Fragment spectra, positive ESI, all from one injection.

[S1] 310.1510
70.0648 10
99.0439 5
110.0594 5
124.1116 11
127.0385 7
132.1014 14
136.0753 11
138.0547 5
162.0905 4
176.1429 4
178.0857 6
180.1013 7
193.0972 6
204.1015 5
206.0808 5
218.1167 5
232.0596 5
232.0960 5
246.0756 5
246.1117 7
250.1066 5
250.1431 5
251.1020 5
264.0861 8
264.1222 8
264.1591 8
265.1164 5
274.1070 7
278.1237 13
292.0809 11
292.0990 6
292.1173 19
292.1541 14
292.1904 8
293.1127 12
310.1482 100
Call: Probably not a sample metabolite as such: calcium adduct ion, CaC15H28NOS+. Estimated probability 0.59. Retention time: 2.0 min.

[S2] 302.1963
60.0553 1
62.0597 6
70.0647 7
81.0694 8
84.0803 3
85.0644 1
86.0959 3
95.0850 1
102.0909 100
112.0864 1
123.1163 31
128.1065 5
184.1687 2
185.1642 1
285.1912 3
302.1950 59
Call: [M+H]+ of C15H27NO5; best candidate, uncertain: CC1(C)CC(OC(=O)CCC(=O)O)CC(C)(C)N1CCO. Estimated probability 0.64. Retention time: 2.0 min.
Peaks: 302.1950 precursor; 128.1065 C7H14NO+; 123.1163 C9H15+; 102.0909 C5H12NO+; 81.0694 C6H9+; 70.0647 C4H8N+; 62.0597 C2H8NO+
Chance of each structure for C15H27NO5 [M+H]+: CC1(C)CC(OC(=O)CCC(=O)O)CC(C)(C)N1CCO (64%); CC1(C)CC(O)CC(C)(C)N1CCOC(=O)CCC(=O)O (5%); CCON1C(C)(C)CC(OC(=O)CCC(=O)O)CC1(C)C (4%); CC(O)N1C(C)(C)CC(OC(=O)CCC(=O)O)CC1(C)C (3%); none of these (24%)

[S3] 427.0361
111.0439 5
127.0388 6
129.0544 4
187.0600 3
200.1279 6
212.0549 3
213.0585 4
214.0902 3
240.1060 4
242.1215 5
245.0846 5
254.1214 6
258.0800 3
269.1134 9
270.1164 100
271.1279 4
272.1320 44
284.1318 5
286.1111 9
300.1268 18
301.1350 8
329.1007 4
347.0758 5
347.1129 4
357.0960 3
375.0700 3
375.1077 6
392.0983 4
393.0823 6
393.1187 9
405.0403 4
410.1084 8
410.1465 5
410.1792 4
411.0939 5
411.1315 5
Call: Small ions: 127.0388 C6H7O3+, 111.0439 C6H7O2+. Retention time: 2.1 min.

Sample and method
Instrument: Orbitrap Fusion Lumos
Method: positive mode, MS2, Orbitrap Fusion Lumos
Material: marine dissolved organic matter
Title: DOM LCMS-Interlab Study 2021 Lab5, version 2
